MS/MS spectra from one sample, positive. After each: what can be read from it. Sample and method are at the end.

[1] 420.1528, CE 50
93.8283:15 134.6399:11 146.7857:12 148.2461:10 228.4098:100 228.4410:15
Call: The ion is C18H27KN3O6+. Another ion of the same compound would help confirm this. Much of the strong signal is not assigned to this ion. It comes off at 7.5 min.

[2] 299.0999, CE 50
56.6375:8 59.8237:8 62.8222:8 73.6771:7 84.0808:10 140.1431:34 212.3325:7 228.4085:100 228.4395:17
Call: The ion is C11H20KN2O5+. Another ion of the same compound would help confirm this. Much of the strong signal is not assigned to this ion. It comes off at 7.5 min.

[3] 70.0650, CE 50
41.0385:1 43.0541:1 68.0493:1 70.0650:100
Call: The ion is C4H8N+. May be an in-source fragment. It comes off at 7.5 min.
Peak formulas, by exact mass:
- 70.0650 = C4H8N+ precursor
- 43.0541 = C3H7+ (HCN lost)
- 41.0385 = C3H5+ (CH3N lost)

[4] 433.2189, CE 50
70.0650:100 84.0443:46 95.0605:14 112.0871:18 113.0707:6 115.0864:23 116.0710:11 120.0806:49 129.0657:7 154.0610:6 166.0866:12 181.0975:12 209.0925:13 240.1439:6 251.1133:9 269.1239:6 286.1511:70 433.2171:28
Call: Likely formula C20H28N6O5 ([M+H]+, ion C20H29N6O5+). It comes off at 7.5 min.
Structure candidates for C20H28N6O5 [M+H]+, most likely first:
- N=C(N)NCCCC(NC(=O)C1CCC(=O)N1)C(=O)NC(Cc1ccccc1)C(=O)O (in silico), p=0.13
- other, p=0.87
Peak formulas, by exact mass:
- 433.2171 = C20H29N6O5+ precursor
- 286.1511 = C11H20N5O4+
- 269.1239 = C11H17N4O4+
- 251.1133 = C11H15N4O3+
- 209.0925 = C10H13N2O3+
- 181.0975 = C9H13N2O2+
- 166.0866 = C9H12NO2+
- 154.0610 = C6H8N3O2+
- 129.0657 = C5H9N2O2+
- 120.0806 = C8H10N+
- 116.0710 = C5H10NO2+
- 115.0864 = C5H11N2O+
- 113.0707 = C5H9N2O+
- 112.0871 = C5H10N3+
- 95.0605 = C5H7N2+
- 84.0443 = C4H6NO+
- 70.0650 = C4H8N+

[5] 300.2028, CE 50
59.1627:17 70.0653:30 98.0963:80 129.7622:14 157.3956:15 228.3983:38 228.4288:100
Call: Ion formula probably C13H26N5O3+. Much of the strong signal is not assigned to this ion. It comes off at 7.5 min.

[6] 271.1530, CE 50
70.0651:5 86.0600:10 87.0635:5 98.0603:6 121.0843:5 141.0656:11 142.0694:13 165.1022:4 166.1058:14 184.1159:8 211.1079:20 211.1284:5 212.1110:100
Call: Fragments with one fitting formula: 98.0603 C5H8NO+, 86.0600 C4H8NO+, 70.0651 C4H8N+. Formula: undetermined. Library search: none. The spectrum may be mixed. It comes off at 7.5 min.

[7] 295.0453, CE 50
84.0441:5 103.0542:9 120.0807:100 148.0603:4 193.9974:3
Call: Fragments with one fitting formula: 103.0542 C8H7+. Formula: undetermined. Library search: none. It comes off at 7.5 min.

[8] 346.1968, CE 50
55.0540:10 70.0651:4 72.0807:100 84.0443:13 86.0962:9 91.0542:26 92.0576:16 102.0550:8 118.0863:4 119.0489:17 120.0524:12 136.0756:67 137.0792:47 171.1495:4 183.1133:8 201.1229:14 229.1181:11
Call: [M+H]+ of C15H27N3O6; a weak lead is Glu-Val-Val, CC(C)C(NC(=O)C(NC(=O)C(N)CCC(=O)O)C(C)C)C(=O)O or something close to it. It comes off at 7.5 min.
Structure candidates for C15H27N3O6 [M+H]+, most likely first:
- Glu-Val-Val, CC(C)C(NC(=O)C(NC(=O)C(N)CCC(=O)O)C(C)C)C(=O)O, p=0.09
- Val-Glu-Val, CC(C)C(N)C(=O)NC(CCC(=O)O)C(=O)NC(C(=O)O)C(C)C, p=0.08
- Val-Val-Glu, CC(C)C(N)C(=O)NC(C(=O)NC(CCC(=O)O)C(=O)O)C(C)C, p=0.04
- other, p=0.79
Peak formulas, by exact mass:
- 229.1181 = C10H17N2O4+
- 201.1229 = C9H17N2O3+
- 183.1133 = C9H15N2O2+
- 136.0756 = C8H10NO+
- 119.0489 = C8H7O+
- 102.0550 = C4H8NO2+
- 91.0542 = C7H7+
- 86.0962 = C5H12N+
- 84.0443 = C4H6NO+
- 72.0807 = C4H10N+
- 55.0540 = C4H7+

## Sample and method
Organism: Escherichia coli
Mass spectrometer: Thermo Orbitrap Exploris 240
Sample metadata: material: culture supernatant; strain: clinical isolate; time: 2 h; dose: 4x MIC
Dataset: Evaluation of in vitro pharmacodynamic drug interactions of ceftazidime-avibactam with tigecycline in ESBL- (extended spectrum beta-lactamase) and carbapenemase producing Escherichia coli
